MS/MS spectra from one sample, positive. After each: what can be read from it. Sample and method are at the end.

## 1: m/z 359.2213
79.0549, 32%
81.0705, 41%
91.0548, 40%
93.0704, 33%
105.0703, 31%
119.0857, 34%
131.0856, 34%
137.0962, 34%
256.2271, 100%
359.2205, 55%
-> Ion C22H31O4+, likely [M+H]+ of C22H30O4; structure open. Confidence 0.94. Observed at 443 s.
Peak formulas, by exact mass: 359.2205: C22H31O4+ precursor | 137.0962: C9H13O+ | 131.0856: C10H11+ | 119.0857: C9H11+ | 105.0703: C8H9+ | 93.0704: C7H9+ | 91.0548: C7H7+ | 81.0705: C6H9+ | 79.0549: C6H7+
Candidates for C22H30O4 [M+H]+, with the chance of each: 23% Canrenoic acid, CC12CCC(=O)C=C1C=CC1C2CCC2(C)C1CCC2(O)CCC(=O)O | 4% 13-epi-13-J4-NeuroP, CCC1C(=O)C=CC1C=CC(O)CC=CCC=CCC=CCCC(=O)O | 73% other

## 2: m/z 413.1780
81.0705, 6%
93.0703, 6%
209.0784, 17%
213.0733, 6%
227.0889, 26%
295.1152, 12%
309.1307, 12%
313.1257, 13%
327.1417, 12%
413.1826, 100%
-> Fragments with one fitting formula: 93.0703 C7H9+, 81.0705 C6H9+. Candidate ion formulas, none certain: C18H30NaO9+ (100% of fragment height). Observed at 448 s.

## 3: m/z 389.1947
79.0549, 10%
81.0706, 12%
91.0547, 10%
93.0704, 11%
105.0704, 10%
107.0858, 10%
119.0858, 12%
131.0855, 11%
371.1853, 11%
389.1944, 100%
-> Best ion formula, uncertain: C22H29O6+. Confidence 0.82. Observed at 449 s.
Peak formulas, by exact mass: 389.1944: C22H29O6+ precursor | 371.1853: C22H27O5+ (H2O lost) | 131.0855: C10H11+ | 119.0858: C9H11+ | 107.0858: C8H11+ | 105.0704: C8H9+ | 93.0704: C7H9+ | 91.0547: C7H7+ | 81.0706: C6H9+ | 79.0549: C6H7+

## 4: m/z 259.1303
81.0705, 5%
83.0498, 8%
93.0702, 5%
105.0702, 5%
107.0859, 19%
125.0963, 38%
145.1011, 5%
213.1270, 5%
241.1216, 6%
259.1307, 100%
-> Ion C14H20NaO3+, likely [M+Na]+ of C14H20O3; structure open. Confidence 0.76. Observed at 468 s.
Peak formulas, by exact mass: 259.1307: C14H20NaO3+ precursor | 145.1011: C11H13+ | 125.0963: C8H13O+ | 107.0859: C8H11+ | 105.0702: C8H9+ | 93.0702: C7H9+ | 83.0498: C5H7O+ | 81.0705: C6H9+

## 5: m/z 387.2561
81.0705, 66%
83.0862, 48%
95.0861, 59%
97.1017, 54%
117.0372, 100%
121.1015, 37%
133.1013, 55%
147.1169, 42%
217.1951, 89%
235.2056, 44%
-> Candidate ion formulas, none certain: C21H39O4S+ (96% of fragment height). The first would be C21H38O4S as [M+H]+. If C21H39O4S+: main product ions: 235.2056 C16H27O+, 217.1951 C16H25+, 147.1169 C11H15+, 133.1013 C10H13+, 121.1015 C9H13+, 117.0372 C5H9OS+, 97.1017 C7H13+, 95.0861 C7H11+, 83.0862 C6H11+, 81.0705 C6H9+. Observed at 473 s.

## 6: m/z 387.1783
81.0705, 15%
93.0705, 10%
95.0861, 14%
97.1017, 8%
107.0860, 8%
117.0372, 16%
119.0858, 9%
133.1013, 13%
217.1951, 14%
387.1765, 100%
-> Best ion formula, uncertain: C20H28NaO6+. This scan alone may not settle the call. Confidence 0.52. Observed at 481 s.
Peak formulas, by exact mass: 387.1765: C20H28NaO6+ precursor | 217.1951: C16H25+ | 133.1013: C10H13+ | 119.0858: C9H11+ | 107.0860: C8H11+ | 97.1017: C7H13+ | 95.0861: C7H11+ | 93.0705: C7H9+ | 81.0705: C6H9+

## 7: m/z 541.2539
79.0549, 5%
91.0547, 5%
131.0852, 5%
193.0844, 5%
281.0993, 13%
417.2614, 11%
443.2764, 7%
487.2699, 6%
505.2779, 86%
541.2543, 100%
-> Precursor loses HCl to 505.2779. Fragments with one fitting formula: 131.0852 C10H11+, 91.0547 C7H7+. Observed at 484 s.

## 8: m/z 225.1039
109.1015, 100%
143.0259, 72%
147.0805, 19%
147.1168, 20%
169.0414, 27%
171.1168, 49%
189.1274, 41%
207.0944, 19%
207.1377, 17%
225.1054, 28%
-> Ion C13H18ClO+, likely [M+H]+ of C13H17ClO; structure open. Confidence 0.79. Observed at 496 s.
Peak formulas, by exact mass: 225.1054: C13H18ClO+ precursor | 207.0944: C13H16Cl+ (H2O lost) | 189.1274: C13H17O+ (HCl lost) | 171.1168: C13H15+ (H3ClO lost) | 169.0414: C9H10ClO+ (C4H8 lost) | 147.1168: C11H15+ (C2H3ClO lost) | 147.0805: C10H11O+ (C3H7Cl lost) | 143.0259: C7H8ClO+ (C6H10 lost) | 109.1015: C8H13+

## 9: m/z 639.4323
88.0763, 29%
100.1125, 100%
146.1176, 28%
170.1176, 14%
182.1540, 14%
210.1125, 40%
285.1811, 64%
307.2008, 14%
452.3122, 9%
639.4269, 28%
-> Ion C33H59N4O8+, likely [M+H]+ of C33H58N4O8; structure open. Confidence 0.89. Observed at 511 s.
Peak formulas, by exact mass: 639.4269: C33H59N4O8+ precursor | 452.3122: C24H42N3O5+ | 285.1811: C14H25N2O4+ | 210.1125: C11H16NO3+ | 182.1540: C11H20NO+ | 170.1176: C9H16NO2+ | 146.1176: C7H16NO2+ | 100.1125: C6H14N+ | 88.0763: C4H10NO+

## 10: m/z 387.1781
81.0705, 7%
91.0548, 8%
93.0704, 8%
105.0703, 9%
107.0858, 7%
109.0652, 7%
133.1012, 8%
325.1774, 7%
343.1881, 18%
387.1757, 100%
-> Precursor loses CO2 to 343.1881. Candidate ion formulas, none certain: C15H32O9P+ (95% of fragment height); C20H28NaO6+ (95% of fragment height). The first would be C15H31O9P as [M+H]+. If C15H32O9P+: peaks explained: 343.1881 C14H32O7P+, 325.1774 C14H30O6P+, 133.1012 C10H13+, 109.0652 C7H9O+, 107.0858 C8H11+, 105.0703 C8H9+, 93.0704 C7H9+, 91.0548 C7H7+, 81.0705 C6H9+. Observed at 514 s.

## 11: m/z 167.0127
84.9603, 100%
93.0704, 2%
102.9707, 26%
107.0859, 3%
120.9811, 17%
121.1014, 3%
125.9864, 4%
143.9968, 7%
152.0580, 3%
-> Likely inorganic or metal-containing ion. Confidence 0.80. Observed at 523 s.

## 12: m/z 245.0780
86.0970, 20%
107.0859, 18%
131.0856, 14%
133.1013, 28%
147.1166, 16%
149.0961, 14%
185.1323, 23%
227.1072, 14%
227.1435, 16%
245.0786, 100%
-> Fragments with one fitting formula: 149.0961 C10H13O+, 133.1013 C10H13+, 131.0856 C10H11+, 107.0859 C8H11+, 86.0970 C5H12N+. Often a marker: 86.0970 (leucine or isoleucine immonium); isomers are possible. Observed at 527 s.

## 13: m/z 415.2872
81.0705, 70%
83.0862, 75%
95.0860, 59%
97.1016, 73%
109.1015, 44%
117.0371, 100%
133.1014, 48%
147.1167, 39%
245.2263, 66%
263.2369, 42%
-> Best ion formula, uncertain: C23H43O4S+. Confidence 0.60. Observed at 528 s.
Peak formulas, by exact mass: 263.2369: C18H31O+ | 245.2263: C18H29+ | 147.1167: C11H15+ | 133.1014: C10H13+ | 117.0371: C5H9OS+ | 109.1015: C8H13+ | 97.1016: C7H13+ | 95.0860: C7H11+ | 83.0862: C6H11+ | 81.0705: C6H9+

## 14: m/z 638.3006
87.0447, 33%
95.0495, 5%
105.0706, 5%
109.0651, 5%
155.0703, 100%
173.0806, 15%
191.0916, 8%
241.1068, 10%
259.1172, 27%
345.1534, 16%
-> Likely CC(O)CC(=O)OC(C)CC(=O)OC(C)CC(=O)OC(C)CC(=O)OC(C)CC(=O)OC(C)CC(=O)OC(C)CC(=O)O (C28H44O15, [M+NH4]+). Confidence 0.72. Observed at 541 s.
Peak formulas, by exact mass: 259.1172: C12H19O6+ | 241.1068: C12H17O5+ | 191.0916: C8H15O5+ | 173.0806: C8H13O4+ | 155.0703: C8H11O3+ | 109.0651: C7H9O+ | 105.0706: C8H9+ | 95.0495: C6H7O+ | 87.0447: C4H7O2+
Candidates for C28H44O15 [M+NH4]+, with the chance of each: 72% CC(O)CC(=O)OC(C)CC(=O)OC(C)CC(=O)OC(C)CC(=O)OC(C)CC(=O)OC(C)CC(=O)OC(C)CC(=O)O | 28% other

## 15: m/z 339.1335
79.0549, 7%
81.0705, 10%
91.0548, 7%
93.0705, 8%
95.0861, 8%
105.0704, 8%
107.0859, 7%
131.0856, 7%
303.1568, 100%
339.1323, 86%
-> Ion C16H25ClNaO4+, likely [M+Na]+ of C16H25ClO4; structure open. Confidence 0.82. Observed at 550 s.
Peak formulas, by exact mass: 339.1323: C16H25ClNaO4+ precursor | 303.1568: C16H24NaO4+ (HCl lost) | 131.0856: C10H11+ | 107.0859: C8H11+ | 105.0704: C8H9+ | 95.0861: C7H11+ | 93.0705: C7H9+ | 91.0548: C7H7+ | 81.0705: C6H9+ | 79.0549: C6H7+

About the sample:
Source given for the study: environmental samples
Instrument: Q Exactive
Preparation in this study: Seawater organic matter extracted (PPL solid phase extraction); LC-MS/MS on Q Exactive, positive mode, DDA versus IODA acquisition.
Run details: method: DDA acquisition, positive mode; material: seawater dissolved organic matter
Title: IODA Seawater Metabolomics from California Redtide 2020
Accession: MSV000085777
